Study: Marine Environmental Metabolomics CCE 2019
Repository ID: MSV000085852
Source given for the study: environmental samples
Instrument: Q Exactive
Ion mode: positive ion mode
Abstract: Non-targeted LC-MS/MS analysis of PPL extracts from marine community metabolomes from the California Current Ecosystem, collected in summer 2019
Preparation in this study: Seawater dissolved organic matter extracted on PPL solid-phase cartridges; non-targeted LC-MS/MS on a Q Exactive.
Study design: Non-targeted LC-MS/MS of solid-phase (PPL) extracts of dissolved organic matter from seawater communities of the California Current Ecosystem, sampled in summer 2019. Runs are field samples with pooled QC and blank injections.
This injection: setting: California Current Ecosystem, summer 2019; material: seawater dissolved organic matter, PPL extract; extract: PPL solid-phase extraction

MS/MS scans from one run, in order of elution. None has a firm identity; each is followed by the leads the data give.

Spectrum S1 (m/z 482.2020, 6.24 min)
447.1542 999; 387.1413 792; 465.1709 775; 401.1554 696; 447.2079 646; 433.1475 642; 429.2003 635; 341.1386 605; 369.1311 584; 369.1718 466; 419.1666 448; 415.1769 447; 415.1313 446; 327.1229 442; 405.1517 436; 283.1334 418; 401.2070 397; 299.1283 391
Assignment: Composition C23H32NO10+; not identified further. A better scan would help confirm this.

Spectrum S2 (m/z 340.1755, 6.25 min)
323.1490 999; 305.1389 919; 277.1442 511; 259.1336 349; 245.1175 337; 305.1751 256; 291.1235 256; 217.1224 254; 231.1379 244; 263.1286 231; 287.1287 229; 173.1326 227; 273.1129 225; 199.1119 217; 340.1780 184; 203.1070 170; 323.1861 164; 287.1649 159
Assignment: Ion C17H26NO6+, likely [M+NH4]+ of C17H22O6; structure open. (p = 0.95).
Peak assignments: 173.1326 C13H17+; 199.1119 C14H15O+; 203.1070 C13H15O2+; 217.1224 C14H17O2+; 231.1379 C15H19O2+; 245.1175 C15H17O3+ (loss of C2H9NO3); 259.1336 C16H19O3+ (loss of CH7NO3); 263.1286 C15H19O4+ (loss of C2H7NO2); 273.1129 C16H17O4+ (loss of CH9NO2); 277.1442 C16H21O4+ (loss of CH5NO2); 287.1287 C17H19O4+ (loss of 2 H2O + NH3); 291.1235 C16H19O5+ (loss of CH7NO); 305.1389 C17H21O5+ (loss of H2O + NH3); 340.1780 C17H26NO6+ (precursor)

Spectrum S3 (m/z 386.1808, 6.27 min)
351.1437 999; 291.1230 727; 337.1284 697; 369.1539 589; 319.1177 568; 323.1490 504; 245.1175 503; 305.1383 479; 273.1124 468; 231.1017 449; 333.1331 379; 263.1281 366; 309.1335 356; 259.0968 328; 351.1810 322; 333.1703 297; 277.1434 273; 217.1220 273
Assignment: Ion C18H28NO8+, likely [M+NH4]+ of C18H24O8; structure open. (p = 0.99).
Peak assignments: 245.1175 C15H17O3+; 259.0968 C15H15O4+; 263.1281 C15H19O4+; 273.1124 C16H17O4+; 291.1230 C16H19O5+ (loss of C2H9NO3); 309.1335 C16H21O6+ (loss of C2H7NO2); 337.1284 C17H21O7+ (loss of CH7NO)

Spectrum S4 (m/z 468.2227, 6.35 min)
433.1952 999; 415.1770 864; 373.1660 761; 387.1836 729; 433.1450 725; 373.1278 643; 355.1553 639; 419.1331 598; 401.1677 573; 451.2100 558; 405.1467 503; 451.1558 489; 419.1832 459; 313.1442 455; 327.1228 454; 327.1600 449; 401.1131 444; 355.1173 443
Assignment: Composition C23H34NO9+; not identified further.

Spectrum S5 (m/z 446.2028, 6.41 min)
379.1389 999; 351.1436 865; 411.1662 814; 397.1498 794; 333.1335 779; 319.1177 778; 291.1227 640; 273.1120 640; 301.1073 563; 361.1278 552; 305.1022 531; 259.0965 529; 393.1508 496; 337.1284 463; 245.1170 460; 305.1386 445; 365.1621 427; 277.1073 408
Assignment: Ion C20H32NO10+, likely [M+NH4]+ of C20H28O10; structure open. (p = 0.97).
Peak assignments: 301.1073 C17H17O5+; 305.1386 C17H21O5+; 333.1335 C18H21O6+; 337.1284 C17H21O7+; 397.1498 C19H25O9+ (loss of CH7NO); 411.1662 C20H27O9+ (loss of H2O + NH3)

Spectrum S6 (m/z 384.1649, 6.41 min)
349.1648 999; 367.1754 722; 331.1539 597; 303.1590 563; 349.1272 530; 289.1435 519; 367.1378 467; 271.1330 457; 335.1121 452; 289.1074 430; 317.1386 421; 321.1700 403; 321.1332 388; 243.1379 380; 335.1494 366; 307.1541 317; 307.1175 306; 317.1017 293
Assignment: Ion C18H26NO8+, likely [M+NH4]+ of C18H22O8; structure open.

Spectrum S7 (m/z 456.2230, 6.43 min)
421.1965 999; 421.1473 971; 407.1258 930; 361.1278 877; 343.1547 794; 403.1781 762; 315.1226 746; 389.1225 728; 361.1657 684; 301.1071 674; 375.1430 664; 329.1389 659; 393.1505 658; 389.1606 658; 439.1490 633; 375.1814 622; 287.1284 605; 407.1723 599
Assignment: Composition C22H34NO9+; not identified further.

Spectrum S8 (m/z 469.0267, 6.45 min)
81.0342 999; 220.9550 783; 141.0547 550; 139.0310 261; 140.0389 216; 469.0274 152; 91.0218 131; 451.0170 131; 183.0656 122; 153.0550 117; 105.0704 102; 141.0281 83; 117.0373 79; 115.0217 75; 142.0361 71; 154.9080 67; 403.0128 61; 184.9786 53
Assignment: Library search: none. Formula: undetermined. Mass differences fit H2O to 451.0170. By mass alone: 153.0550 C8H9O3+, 141.0547 C7H9O3+, 105.0704 C8H9+, 81.0342 C5H5O+.

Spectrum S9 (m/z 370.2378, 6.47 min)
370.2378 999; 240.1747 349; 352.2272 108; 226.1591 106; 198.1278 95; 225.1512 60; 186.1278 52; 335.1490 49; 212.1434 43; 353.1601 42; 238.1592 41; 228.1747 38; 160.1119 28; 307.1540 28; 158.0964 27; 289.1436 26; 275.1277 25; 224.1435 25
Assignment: Ion C23H32NO3+, likely [M+H]+ of C23H31NO3; structure open. (p = 0.72).
Peak assignments: 158.0964 C11H12N+; 160.1119 C11H14N+; 186.1278 C13H16N+; 198.1278 C14H16N+; 212.1434 C15H18N+; 224.1435 C16H18N+; 225.1512 C16H19N+•; 226.1591 C16H20N+; 228.1747 C16H22N+; 238.1592 C17H20N+; 240.1747 C17H22N+; 370.2378 C23H32NO3+ (precursor)

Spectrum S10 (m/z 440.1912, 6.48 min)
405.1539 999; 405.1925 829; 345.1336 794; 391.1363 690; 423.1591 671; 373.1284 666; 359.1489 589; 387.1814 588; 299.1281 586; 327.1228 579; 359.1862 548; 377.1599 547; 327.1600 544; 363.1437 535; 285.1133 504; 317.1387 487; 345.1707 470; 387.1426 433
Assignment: Ion C21H30NO9+, likely [M+NH4]+ of C21H26O9; structure open.

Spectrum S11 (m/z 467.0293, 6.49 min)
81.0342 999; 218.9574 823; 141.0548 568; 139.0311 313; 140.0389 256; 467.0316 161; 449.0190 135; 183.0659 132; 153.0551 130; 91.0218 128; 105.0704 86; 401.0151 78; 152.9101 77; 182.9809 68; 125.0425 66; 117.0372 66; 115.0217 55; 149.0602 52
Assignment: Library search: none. Formula: undetermined. By mass alone: 153.0551 C8H9O3+, 141.0548 C7H9O3+, 105.0704 C8H9+, 81.0342 C5H5O+.

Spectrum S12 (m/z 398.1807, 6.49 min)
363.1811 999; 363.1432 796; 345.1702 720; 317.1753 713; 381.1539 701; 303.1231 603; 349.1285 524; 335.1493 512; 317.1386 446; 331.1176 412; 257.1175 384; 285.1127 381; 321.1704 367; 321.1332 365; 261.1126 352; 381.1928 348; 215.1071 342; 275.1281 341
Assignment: Ion C19H28NO8+, likely [M+NH4]+ of C19H24O8; structure open. (p = 0.97).
Peak assignments: 215.1071 C14H15O2+; 257.1175 C16H17O3+; 261.1126 C15H17O4+; 275.1281 C16H19O4+; 285.1127 C17H17O4+; 303.1231 C17H19O5+ (loss of C2H9NO3); 317.1386 C18H21O5+ (loss of CH7NO3); 321.1704 C18H25O5+ (loss of CH3NO3); 335.1493 C18H23O6+ (loss of CH5NO2); 349.1285 C18H21O7+ (loss of CH7NO)

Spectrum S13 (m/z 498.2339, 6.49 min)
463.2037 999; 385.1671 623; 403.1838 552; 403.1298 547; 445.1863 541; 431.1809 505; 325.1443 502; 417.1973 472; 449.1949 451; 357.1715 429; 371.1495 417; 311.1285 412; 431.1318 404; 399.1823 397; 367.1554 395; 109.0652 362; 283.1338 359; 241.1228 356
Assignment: Composition C24H36NO10+; not identified further.

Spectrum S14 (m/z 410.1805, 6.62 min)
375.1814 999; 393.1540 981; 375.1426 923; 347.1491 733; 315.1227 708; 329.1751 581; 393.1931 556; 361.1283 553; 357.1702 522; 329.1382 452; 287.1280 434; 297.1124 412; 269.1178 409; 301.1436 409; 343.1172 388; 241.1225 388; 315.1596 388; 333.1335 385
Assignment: Composition C20H28NO8+; not identified further.

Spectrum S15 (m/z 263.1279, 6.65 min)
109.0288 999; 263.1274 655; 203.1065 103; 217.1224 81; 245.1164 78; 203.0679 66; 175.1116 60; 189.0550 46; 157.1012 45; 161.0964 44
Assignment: Ion C15H19O4+, likely [M+H]+ of C15H18O4; structure open. (p = 0.87).
Peak assignments: 109.0288 C6H5O2+; 157.1012 C12H13+; 161.0964 C11H13O+; 175.1116 C12H15O+ (loss of C3H4O3); 189.0550 C11H9O3+ (loss of C4H10O); 203.1065 C13H15O2+ (loss of C2H4O2); 217.1224 C14H17O2+ (loss of CH2O2); 263.1274 C15H19O4+ (precursor)
